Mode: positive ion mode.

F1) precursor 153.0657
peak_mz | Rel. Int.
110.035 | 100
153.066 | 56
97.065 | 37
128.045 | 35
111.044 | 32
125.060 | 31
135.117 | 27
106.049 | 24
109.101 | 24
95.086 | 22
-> Ion C7H9N2O2+, likely [M+H]+ of C7H8N2O2; structure open. The spectrum may be mixed. Retention 2.6 min. Collision energy 30.

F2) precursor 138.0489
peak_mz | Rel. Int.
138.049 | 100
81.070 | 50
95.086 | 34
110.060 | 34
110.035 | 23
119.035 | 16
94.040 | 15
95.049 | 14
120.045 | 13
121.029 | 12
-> Composition C5H5N4O+; not identified further. The selected precursor is its M+1 isotope peak. The spectrum may be mixed. Retention 3.2 min. Collision energy 30.

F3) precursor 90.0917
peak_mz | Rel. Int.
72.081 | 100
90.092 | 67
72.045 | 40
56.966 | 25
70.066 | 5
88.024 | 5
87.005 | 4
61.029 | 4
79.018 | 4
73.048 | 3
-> Neutral losses: H2O to 72.081. Fragments with one fitting formula: 72.081 C4H10N+. The spectrum may be mixed. Retention 2.2 min. Collision energy 30.

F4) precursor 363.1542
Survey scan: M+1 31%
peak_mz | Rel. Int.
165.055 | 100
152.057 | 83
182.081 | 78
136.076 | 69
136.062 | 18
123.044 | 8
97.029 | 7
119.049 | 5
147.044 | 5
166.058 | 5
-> Likely Tyrosine, NC(Cc1ccc(O)cc1)C(=O)O (C9H11NO3, [2M+H]+). Another ion of the same compound would help confirm this. Estimated probability 0.82. Retention 2.1 min. Collision energy 30.
Peak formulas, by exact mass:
m/z 182.081 C9H12NO3+
m/z 165.055 C9H9O3+ (piece *C(Cc1ccc(O)cc1)C(=O)O)
m/z 147.044 C9H7O2+
m/z 136.076 C8H10NO+ tyrosine immonium
m/z 123.044 C7H7O2+
m/z 119.049 C8H7O+
m/z 97.029 C5H5O2+

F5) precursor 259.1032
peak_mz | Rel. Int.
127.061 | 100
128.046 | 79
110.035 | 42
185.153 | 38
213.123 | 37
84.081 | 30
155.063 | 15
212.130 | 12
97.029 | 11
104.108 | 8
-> [M+H]+ of C9H14N4O5; best candidate, uncertain: Acadesine, NC(=O)c1ncn(C2OC(CO)C(O)C2O)c1N. Estimated probability 0.68. Retention 3.1 min. Collision energy 30.
Peak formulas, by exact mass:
m/z 128.046 C4H6N3O2+
m/z 127.061 C4H7N4O+
m/z 110.035 C4H4N3O+
m/z 97.029 C5H5O2+
m/z 84.081 C5H10N+
Candidates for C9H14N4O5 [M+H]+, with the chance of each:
Acadesine, NC(=O)c1ncn(C2OC(CO)C(O)C2O)c1N: 0.68
NC(=O)c1ncn(C2(O)COC(CO)C2O)c1N: 0.05
other: 0.27

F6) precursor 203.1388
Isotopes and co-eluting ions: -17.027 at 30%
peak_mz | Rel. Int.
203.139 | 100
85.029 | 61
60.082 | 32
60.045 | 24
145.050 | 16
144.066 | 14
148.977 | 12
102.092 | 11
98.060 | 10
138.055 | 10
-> Ion C9H19N2O3+, likely [M]+ of C9H19N2O3; structure open. Likely class: Organonitrogen compounds. Estimated probability 0.71. Retention 2.5 min. Collision energy 30.
Peak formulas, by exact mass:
m/z 203.139 C9H19N2O3+ (precursor)
m/z 144.066 C6H10NO3+ loss of C3H9N
m/z 102.092 C5H12NO+
m/z 98.060 C5H8NO+
m/z 85.029 C4H5O2+
m/z 60.082 C3H10N+
m/z 60.045 C2H6NO+
Candidates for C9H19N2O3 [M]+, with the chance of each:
CC(=O)NC(=O)CC(O)C[N+](C)(C)C (in silico): 0.09
3-acetamido-4-(trimethylazaniumyl)butanoate, CC(=O)NC(CC(=O)O)C[N+](C)(C)C: 0.08
other: 0.83

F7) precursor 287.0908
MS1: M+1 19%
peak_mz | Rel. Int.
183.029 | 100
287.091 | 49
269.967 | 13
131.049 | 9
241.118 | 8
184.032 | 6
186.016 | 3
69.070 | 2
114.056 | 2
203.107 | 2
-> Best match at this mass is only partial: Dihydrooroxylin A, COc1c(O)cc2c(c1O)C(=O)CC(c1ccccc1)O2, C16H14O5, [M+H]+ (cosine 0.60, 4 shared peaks). Formula candidates: C16H15O5+ (score 0.90, explains 50%). Top candidate: [M+H]+ of C16H14O5. Under C16H15O5+: main product ions: 183.029 C8H7O5+, 131.049 C9H7O+. Retention 3.2 min. Collision energy 30.

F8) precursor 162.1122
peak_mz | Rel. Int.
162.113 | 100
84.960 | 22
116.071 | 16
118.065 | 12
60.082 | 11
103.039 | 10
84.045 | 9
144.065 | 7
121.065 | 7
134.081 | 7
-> Composition C7H16NO3+; not identified further. The spectrum may be mixed. Retention 2.4 min. Collision energy 30.

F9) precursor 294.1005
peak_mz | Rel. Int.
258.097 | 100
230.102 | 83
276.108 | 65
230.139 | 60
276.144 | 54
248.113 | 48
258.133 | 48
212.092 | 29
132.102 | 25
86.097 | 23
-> Fragments with one fitting formula: 132.102 C6H14NO2+, 86.097 C5H12N+. Often a marker: 86.097 (leucine or isoleucine immonium); isomers are possible. The spectrum may be mixed. Retention 2.8 min. Collision energy 30.

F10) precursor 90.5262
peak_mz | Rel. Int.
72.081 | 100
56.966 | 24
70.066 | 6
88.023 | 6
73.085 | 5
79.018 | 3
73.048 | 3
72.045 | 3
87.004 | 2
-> No confident match or formula. The spectrum may be mixed. Retention 2.2 min. Collision energy 30.

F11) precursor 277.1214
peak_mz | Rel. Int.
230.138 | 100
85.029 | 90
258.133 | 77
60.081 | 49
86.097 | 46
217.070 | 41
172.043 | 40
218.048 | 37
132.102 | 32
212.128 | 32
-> Neutral losses: C3H9N to 218.048. Fragments with one fitting formula: 132.102 C6H14NO2+, 86.097 C5H12N+, 85.029 C4H5O2+. Often a marker: 86.097 (leucine or isoleucine immonium), 85.029 (the acylcarnitine marker); isomers are possible. The spectrum may be mixed. Retention 3.2 min. Collision energy 30.

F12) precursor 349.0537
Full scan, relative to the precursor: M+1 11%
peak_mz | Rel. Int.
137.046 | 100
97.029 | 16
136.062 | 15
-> [M+H]+ of C10H13N4O8P; best candidate, uncertain: Inosine-5'-monophosphate, O=c1nc[nH]c2c1ncn2C1OC(COP(=O)(O)O)C(O)C1O. Likely class: Purine nucleotides. Estimated probability 0.68. Retention 2.5 min. Collision energy 30.
Peak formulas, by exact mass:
m/z 137.046 C5H5N4O+
m/z 97.029 C5H5O2+
Candidates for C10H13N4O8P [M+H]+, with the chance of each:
Inosine-5'-monophosphate, O=c1nc[nH]c2c1ncn2C1OC(COP(=O)(O)O)C(O)C1O: 0.68
other: 0.32

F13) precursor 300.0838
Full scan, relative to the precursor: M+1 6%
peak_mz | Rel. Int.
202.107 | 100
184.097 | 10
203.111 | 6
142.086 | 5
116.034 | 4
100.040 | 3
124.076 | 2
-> Tentatively Phosphopantothenic acid, CC(C)(COP(=O)(O)O)C(O)C(=O)NCCC(=O)O or a related isomer (C9H18NO8P, [M+H]+). Likely class: Carboxylic acids and derivatives. Estimated probability 0.53. Retention 2.8 min. Collision energy 30.
Peak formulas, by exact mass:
m/z 202.107 C9H16NO4+ loss of H3PO4
m/z 142.086 C7H12NO2+
m/z 116.034 C4H6NO3+
Candidates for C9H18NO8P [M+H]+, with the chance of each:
Phosphopantothenic acid, CC(C)(COP(=O)(O)O)C(O)C(=O)NCCC(=O)O: 0.47
other: 0.53

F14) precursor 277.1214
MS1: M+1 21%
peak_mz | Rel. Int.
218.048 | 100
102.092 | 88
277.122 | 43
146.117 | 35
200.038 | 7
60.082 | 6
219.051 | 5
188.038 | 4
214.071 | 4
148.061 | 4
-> Formula candidates: C11H21N2O4S+ (score 0.36, explains 73%). Neutral losses: C3H9N to 218.048. Fragments with one fitting formula: 146.117 C7H16NO2+, 102.092 C5H12NO+. Retention 2.2 min. Collision energy 30.

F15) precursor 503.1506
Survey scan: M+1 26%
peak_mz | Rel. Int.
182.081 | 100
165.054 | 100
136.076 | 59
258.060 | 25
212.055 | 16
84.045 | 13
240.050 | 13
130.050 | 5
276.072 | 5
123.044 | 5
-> Tentative composition C20H27N2O13+. Estimated probability 0.58. Retention 2.2 min. Collision energy 30.
Peak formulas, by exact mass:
m/z 276.072 C10H14NO8+
m/z 258.060 C10H12NO7+
m/z 240.050 C10H10NO6+
m/z 212.055 C9H10NO5+
m/z 182.081 C9H12NO3+
m/z 165.054 C9H9O3+
m/z 136.076 C8H10NO+
m/z 130.050 C5H8NO3+
m/z 123.044 C7H7O2+
m/z 84.045 C4H6NO+
Candidates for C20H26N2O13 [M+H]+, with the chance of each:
O=C(O)CCC(NC(=O)C(O)C(O)C(O)C(O)C(=O)O)C(=O)NC(Cc1ccc(O)cc1)C(=O)O (in silico): 0.13
other: 0.87

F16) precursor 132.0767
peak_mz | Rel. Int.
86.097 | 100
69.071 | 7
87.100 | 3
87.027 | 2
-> Unknown. The spectrum may be mixed. Retention 2.5 min. Collision energy 30.

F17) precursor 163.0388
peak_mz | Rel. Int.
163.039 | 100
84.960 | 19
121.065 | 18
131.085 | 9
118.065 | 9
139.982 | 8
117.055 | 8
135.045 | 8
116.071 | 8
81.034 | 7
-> Neutral losses: CO to 135.045. Fragments with one fitting formula: 116.071 C5H10NO2+, 81.034 C5H5O+. The spectrum may be mixed. Retention 3.1 min. Collision energy 30.

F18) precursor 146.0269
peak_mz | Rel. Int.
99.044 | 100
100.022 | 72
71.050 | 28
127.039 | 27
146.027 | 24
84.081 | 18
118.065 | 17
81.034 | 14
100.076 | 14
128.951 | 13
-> Ion C5H8NO2S+, likely [M+H]+ of C5H7NO2S; structure open. Estimated probability 0.75. The spectrum may be mixed. Retention 2.3 min. Collision energy 30.
Peak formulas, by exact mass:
m/z 146.027 C5H8NO2S+ (precursor)
m/z 100.022 C4H6NS+ loss of CH2O2
m/z 99.044 C5H7O2+ loss of HNS
m/z 81.034 C5H5O+ loss of H3NOS
m/z 71.050 C4H7O+ loss of CHNOS
Candidates, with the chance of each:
N-acetyl-l-cysteine, CC(=O)NC(CS)C(=O)O as [M+H-H2O]+: 0.09
2-(ethynylamino)-3-sulfanylpropanoic acid, C#CNC(CS)C(=O)O as [M+H]+: 0.07
2-methylidene-1,3-thiazolidine-4-carboxylic acid, C=C1NC(C(=O)O)CS1 as [M+H]+: 0.05
3,6-dihydro-2H-1,4-thiazine-3-carboxylic acid, O=C(O)C1CSCC=N1 as [M+H]+: 0.04
other: 0.75

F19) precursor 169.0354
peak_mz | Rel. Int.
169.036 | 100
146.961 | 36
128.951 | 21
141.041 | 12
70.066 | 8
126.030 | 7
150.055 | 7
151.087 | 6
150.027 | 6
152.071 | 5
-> Ion C5H5N4O3+, likely [M+H]+ of C5H4N4O3; structure open. The spectrum may be mixed. Retention 2.5 min. Collision energy 30.

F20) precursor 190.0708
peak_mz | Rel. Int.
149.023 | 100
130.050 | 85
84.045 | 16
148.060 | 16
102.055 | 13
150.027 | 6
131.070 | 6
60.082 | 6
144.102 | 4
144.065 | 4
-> Composition C7H12NO5+; not identified further. Estimated probability 1.00. The spectrum may be mixed. Retention 2.2 min. Collision energy 30.
Peak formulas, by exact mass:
m/z 148.060 C5H10NO4+ loss of C2H2O
m/z 131.070 C6H11O3+ loss of CHNO2
m/z 130.050 C5H8NO3+ loss of C2H4O2
m/z 102.055 C4H8NO2+ loss of C3H4O3
m/z 84.045 C4H6NO+
m/z 60.082 C3H10N+

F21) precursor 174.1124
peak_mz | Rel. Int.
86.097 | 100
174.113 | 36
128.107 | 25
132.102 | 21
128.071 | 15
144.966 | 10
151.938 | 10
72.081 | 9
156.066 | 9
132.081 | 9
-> Composition C8H16NO3+; not identified further. Likely class: Carboxylic acids and derivatives. A better scan would help confirm this. Estimated probability 0.98. The spectrum may be mixed. Retention 2.7 min. Collision energy 30.
Peak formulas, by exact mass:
m/z 174.113 C8H16NO3+ (precursor)
m/z 132.102 C6H14NO2+ loss of C2H2O
m/z 128.107 C7H14NO+ loss of CH2O2
m/z 128.071 C6H10NO2+ loss of C2H6O
m/z 86.097 C5H12N+ loss of C3H4O3
m/z 72.081 C4H10N+
Candidates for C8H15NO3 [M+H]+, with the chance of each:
N-acetyl-l-leucine, CC(=O)NC(CC(C)C)C(=O)O: 0.23
N-Acetyl-allo-isoleucine, CCC(C)C(NC(C)=O)C(=O)O: 0.13
N-acetyl-d-norleucine, CCCCC(NC(C)=O)C(=O)O: 0.03
other: 0.61

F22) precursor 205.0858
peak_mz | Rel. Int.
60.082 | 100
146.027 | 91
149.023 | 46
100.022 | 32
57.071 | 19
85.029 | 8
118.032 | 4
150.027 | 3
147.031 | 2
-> Composition C12H13O3+; not identified further. A better scan would help confirm this. Some main peaks are unassigned, so the spectrum may be mixed. The spectrum may be mixed. Retention 2.1 min. Collision energy 30.

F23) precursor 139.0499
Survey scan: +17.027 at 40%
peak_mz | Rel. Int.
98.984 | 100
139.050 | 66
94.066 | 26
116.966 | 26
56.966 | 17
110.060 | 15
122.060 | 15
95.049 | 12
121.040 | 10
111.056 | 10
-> Ion C6H7N2O2+, likely [M+H]+ of C6H6N2O2; structure open. Retention 2.2 min. Collision energy 30.

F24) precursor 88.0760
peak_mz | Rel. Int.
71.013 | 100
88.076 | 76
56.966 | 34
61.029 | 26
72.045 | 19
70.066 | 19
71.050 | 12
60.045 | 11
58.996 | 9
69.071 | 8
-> Fragments with one fitting formula: 72.045 C3H6NO+, 71.050 C4H7O+, 70.066 C4H8N+. Often a marker: 70.066 (proline immonium); isomers are possible. The spectrum may be mixed. Retention 2.9 min. Collision energy 30.

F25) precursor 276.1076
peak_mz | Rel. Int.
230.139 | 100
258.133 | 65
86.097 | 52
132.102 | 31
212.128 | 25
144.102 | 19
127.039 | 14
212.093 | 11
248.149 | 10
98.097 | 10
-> Fragments with one fitting formula: 144.102 C7H14NO2+, 132.102 C6H14NO2+, 127.039 C6H7O3+, 98.097 C6H12N+, 86.097 C5H12N+. Often a marker: 86.097 (leucine or isoleucine immonium); isomers are possible. The spectrum may be mixed. Retention 2.5 min. Collision energy 30.

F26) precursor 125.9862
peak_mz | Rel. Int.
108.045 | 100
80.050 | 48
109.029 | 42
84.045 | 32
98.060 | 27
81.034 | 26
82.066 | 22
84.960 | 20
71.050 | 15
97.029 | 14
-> No confident match or formula. The spectrum may be mixed. Retention 2.9 min. Collision energy 30.

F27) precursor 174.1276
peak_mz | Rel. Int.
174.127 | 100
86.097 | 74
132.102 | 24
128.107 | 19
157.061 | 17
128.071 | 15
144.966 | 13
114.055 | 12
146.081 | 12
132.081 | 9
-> Tentative composition C12H16N+. The spectrum may be mixed. Retention 3.0 min. Collision energy 30.

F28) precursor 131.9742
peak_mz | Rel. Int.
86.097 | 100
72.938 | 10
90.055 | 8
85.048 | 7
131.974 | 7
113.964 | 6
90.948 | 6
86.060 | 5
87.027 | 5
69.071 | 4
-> Reads as iron adduct ion (FeC2H6NO2+). A better scan would help confirm this. Estimated probability 0.95. The spectrum may be mixed. Retention 2.3 min. Collision energy 30.

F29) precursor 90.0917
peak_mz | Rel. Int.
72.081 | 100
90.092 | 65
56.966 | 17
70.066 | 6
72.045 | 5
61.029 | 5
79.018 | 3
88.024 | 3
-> Neutral losses: H2O to 72.081. Fragments with one fitting formula: 72.081 C4H10N+. The spectrum may be mixed. Retention 2.6 min. Collision energy 30.

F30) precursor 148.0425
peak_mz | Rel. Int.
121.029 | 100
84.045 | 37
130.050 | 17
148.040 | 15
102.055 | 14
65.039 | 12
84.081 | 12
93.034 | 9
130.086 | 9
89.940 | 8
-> Tentative composition C5H10NO2S+. Some main peaks are unassigned, so the spectrum may be mixed. The spectrum may be mixed. Retention 2.5 min. Collision energy 30.

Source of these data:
Organism: Mus musculus
Acquired on: Thermo Q Exactive Orbitrap
Strain: C57BL/6
Material: kidney
Time: day 21 after surgery
Treatment: unilateral ischemia-reperfusion (UIR)
Method: positive mode
Sample metadata: surgery: UIR
Study: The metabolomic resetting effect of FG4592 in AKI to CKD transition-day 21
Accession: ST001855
